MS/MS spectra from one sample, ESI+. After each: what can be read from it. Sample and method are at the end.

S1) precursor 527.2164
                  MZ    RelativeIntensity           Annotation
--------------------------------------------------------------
            101.0594                    4            C5H9O2+
            127.0153                   61           C2H8O4P+
            179.0466                   10          C6H12O4P+
            189.0309                   19          C7H10O4P+
            197.0572                   19          C6H14O5P+
            227.0677                  100          C7H16O6P+
            241.0622                   23         C11H14O4P+
            245.0934                   50         C11H18O4P+
            297.1246                    2
            301.1555                    3
            313.1565                    1
            315.1348                    1
            345.1455                    2
            371.1969                    1
            401.2081                   89         C20H34O6P+
            527.2123                    3 C22H41O10P2+ precursor
Assignment: Likely formula C22H40O10P2 ([M+H]+, ion C22H41O10P2+). RT 4.5 min.
Structure candidates for C22H40O10P2 [M+H]+, most likely first: COP(=O)(OC)OCC(CO)(CO)COP(=O)(OC)Oc1ccc(C(C)(C)C)cc1C(C)(C)C (in silico) 14%; something else 86%

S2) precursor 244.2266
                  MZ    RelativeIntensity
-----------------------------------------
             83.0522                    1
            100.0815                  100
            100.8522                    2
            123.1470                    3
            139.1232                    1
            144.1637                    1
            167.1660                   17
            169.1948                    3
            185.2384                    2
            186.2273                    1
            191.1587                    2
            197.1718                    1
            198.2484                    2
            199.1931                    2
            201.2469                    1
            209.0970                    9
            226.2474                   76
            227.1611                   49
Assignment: Tentative composition C14H30NO2+. A better scan would help confirm this. Some main peaks are unassigned, so the spectrum may be mixed. RT 4.2 min.

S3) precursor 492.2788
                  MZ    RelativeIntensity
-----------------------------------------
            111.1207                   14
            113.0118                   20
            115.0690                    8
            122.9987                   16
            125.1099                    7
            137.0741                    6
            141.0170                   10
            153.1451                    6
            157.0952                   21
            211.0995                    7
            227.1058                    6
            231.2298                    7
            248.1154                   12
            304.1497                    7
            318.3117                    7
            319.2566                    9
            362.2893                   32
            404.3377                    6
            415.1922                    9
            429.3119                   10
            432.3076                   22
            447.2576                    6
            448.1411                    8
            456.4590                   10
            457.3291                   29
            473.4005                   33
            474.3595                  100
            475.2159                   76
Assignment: The ion is C23H42NO10+. A better scan would help confirm this. Some main peaks are unassigned, so the spectrum may be mixed. RT 4.1 min.

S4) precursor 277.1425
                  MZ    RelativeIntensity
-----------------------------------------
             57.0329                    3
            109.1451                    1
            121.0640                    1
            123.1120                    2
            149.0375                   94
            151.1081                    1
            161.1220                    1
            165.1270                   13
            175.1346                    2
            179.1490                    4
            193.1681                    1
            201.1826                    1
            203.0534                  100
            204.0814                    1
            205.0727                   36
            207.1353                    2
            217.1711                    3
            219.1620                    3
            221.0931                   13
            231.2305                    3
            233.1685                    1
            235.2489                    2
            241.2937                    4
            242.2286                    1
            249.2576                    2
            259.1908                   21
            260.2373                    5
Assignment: Tentative composition C16H21O4+. A better scan would help confirm this. Some main peaks are unassigned, so the spectrum may be mixed. RT 3.9 min.

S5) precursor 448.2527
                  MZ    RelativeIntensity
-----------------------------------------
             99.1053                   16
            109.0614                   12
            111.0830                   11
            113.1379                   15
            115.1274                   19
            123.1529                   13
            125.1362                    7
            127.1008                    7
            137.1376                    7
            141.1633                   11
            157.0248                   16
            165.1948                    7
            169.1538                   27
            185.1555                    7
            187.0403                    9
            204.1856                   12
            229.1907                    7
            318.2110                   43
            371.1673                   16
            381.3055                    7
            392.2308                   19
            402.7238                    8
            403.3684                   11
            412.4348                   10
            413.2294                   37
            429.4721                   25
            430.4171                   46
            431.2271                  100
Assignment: Losses from the precursor: NH3 to 431.2271. By mass alone: 141.1633 C10H21+. RT 3.7 min.

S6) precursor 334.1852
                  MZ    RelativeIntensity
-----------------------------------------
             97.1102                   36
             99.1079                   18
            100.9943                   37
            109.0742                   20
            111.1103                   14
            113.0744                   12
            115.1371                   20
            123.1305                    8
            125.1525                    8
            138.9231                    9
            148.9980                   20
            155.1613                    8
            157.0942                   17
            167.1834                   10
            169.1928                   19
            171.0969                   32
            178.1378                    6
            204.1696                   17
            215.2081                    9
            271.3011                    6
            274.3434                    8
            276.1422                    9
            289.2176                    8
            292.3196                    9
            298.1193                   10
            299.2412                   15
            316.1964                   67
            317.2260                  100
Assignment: The ion is C15H28NO7+. A better scan would help confirm this. Some main peaks are unassigned, so the spectrum may be mixed. RT 3.7 min.

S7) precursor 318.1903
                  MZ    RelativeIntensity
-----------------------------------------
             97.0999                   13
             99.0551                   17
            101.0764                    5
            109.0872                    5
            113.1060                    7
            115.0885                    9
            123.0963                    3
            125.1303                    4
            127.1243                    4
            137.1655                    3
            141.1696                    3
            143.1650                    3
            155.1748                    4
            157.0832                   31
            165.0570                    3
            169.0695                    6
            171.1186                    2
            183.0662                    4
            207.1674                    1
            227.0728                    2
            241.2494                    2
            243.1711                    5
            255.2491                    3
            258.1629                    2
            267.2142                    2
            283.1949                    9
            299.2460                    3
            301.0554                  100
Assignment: The ion is C15H28NO6+. A better scan would help confirm this. Some main peaks are unassigned, so the spectrum may be mixed. RT 4.1 min.

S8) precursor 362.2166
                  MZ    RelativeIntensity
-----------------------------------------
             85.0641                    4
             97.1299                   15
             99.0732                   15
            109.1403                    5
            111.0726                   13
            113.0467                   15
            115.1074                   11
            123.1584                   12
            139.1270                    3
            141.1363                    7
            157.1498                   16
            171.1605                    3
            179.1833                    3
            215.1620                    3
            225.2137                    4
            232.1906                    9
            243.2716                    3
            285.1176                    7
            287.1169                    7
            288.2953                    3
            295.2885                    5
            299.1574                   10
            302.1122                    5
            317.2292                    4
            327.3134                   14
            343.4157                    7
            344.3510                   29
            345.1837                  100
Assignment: The ion is C17H32NO7+. A better scan would help confirm this. Some main peaks are unassigned, so the spectrum may be mixed. RT 3.6 min.

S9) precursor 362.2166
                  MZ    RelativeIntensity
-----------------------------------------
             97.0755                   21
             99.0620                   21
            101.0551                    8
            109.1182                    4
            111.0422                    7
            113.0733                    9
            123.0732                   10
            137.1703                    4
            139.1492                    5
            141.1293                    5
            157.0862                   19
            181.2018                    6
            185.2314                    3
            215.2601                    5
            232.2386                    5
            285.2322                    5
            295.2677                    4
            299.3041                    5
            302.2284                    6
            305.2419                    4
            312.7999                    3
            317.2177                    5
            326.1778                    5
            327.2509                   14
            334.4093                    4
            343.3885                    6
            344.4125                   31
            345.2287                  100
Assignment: The ion is C17H32NO7+. A better scan would help confirm this. Some main peaks are unassigned, so the spectrum may be mixed. RT 4.0 min.

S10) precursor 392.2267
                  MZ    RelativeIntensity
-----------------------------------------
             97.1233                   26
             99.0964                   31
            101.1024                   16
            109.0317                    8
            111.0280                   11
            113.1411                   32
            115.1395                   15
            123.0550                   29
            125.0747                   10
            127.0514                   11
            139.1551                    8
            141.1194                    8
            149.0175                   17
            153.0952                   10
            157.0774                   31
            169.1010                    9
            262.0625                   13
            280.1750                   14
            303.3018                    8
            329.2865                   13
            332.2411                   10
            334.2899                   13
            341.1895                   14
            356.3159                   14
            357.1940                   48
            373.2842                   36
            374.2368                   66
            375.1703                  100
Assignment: By mass alone: 169.1010 C13H13+, 123.0550 C6H7N2O+. RT 3.6 min.

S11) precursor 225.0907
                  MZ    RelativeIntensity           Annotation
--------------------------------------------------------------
            105.0332                    6             C7H5O+
            133.0284                    1
            165.0697                   23 C13H9+ (loss of C2H4O2)
            197.0958                  100 C14H13O+ (loss of CO)
            225.0907                   59 C15H13O2+ precursor
Assignment: Tentatively methyl 2-hydroxy-2,2-diphenylacetate, COC(=O)C(O)(c1ccccc1)c1ccccc1 (C15H14O3, [M+H-H2O]+). RT 4.4 min.
Structure candidates for C15H14O3 [M+H-H2O]+, most likely first: methyl 2-hydroxy-2,2-diphenylacetate, COC(=O)C(O)(c1ccccc1)c1ccccc1 69%; something else 31%

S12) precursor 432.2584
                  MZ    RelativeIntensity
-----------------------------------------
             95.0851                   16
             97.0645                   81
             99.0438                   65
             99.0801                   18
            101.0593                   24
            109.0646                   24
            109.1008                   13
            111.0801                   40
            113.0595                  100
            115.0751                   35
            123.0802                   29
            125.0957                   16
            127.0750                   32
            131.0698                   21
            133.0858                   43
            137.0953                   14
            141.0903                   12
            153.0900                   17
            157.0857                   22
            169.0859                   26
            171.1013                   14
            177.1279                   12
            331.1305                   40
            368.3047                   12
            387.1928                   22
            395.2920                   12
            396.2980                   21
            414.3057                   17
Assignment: Ranked ion formulas (unconfirmed): C21H38NO8+, score 0.59. If right, neutral C21H34O8, [M+NH4]+. Under C21H38NO8+: peaks explained: 177.1279 C12H17O+, 171.1013 C9H15O3+, 169.0859 C9H13O3+, 157.0857 C8H13O3+, 153.0900 C9H13O2+, 141.0903 C8H13O2+, 137.0953 C9H13O+, 133.0858 C6H13O3+, 131.0698 C6H11O3+, 127.0750 C7H11O2+, 125.0957 C8H13O+, 123.0802 C8H11O+, 115.0751 C6H11O2+, 113.0595 C6H9O2+, 111.0801 C7H11O+, 109.1008 C8H13+, 109.0646 C7H9O+, 101.0593 C5H9O2+, 99.0801 C6H11O+, 99.0438 C5H7O2+, 97.0645 C6H9O+, 95.0851 C7H11+. RT 4.3 min.

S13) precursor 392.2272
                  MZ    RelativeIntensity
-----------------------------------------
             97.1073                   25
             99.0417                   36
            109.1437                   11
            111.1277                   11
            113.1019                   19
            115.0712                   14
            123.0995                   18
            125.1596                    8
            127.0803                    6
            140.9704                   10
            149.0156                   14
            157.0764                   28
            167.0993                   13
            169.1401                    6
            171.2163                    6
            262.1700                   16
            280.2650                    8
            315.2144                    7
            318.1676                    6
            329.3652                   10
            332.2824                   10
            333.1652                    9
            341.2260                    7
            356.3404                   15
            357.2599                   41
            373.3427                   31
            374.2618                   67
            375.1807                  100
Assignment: Tentative composition C18H34NO8+. A better scan would help confirm this. Some main peaks are unassigned, so the spectrum may be mixed. RT 4.0 min.

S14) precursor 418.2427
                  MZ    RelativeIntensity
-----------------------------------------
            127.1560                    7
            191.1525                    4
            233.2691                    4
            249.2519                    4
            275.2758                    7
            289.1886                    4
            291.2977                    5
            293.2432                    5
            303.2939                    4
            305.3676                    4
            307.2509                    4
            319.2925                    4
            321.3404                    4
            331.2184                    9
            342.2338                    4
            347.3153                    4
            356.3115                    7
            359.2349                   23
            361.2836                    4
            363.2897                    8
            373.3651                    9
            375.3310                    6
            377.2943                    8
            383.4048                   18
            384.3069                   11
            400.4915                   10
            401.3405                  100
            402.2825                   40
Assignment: The ion is C20H36NO8+. A better scan would help confirm this. Some main peaks are unassigned, so the spectrum may be mixed. RT 4.0 min.

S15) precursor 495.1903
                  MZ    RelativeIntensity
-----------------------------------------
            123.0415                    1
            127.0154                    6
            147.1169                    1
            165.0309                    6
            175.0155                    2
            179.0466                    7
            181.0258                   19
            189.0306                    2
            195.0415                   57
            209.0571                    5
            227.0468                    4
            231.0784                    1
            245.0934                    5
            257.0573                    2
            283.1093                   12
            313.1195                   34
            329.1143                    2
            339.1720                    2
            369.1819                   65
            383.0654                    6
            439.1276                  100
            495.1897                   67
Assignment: Ranked ion formulas (unconfirmed): C21H37O9P2+, score 0.55. If right, neutral C21H36O9P2, [M+H]+. Under C21H37O9P2+: fragment formulas: 439.1276 C17H29O9P2+, 383.0654 C13H21O9P2+, 369.1819 C19H30O5P+, 313.1195 C15H22O5P+, 283.1093 C14H20O4P+, 245.0934 C11H18O4P+, 209.0571 C7H14O5P+, 195.0415 C6H12O5P+, 181.0258 C5H10O5P+, 179.0466 C6H12O4P+, 165.0309 C5H10O4P+, 127.0154 C2H8O4P+. Losses from the precursor: C4H8 to 439.1276. RT 4.3 min.

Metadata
Species: Homo sapiens
MS platform: LTQ Velos ETD
Study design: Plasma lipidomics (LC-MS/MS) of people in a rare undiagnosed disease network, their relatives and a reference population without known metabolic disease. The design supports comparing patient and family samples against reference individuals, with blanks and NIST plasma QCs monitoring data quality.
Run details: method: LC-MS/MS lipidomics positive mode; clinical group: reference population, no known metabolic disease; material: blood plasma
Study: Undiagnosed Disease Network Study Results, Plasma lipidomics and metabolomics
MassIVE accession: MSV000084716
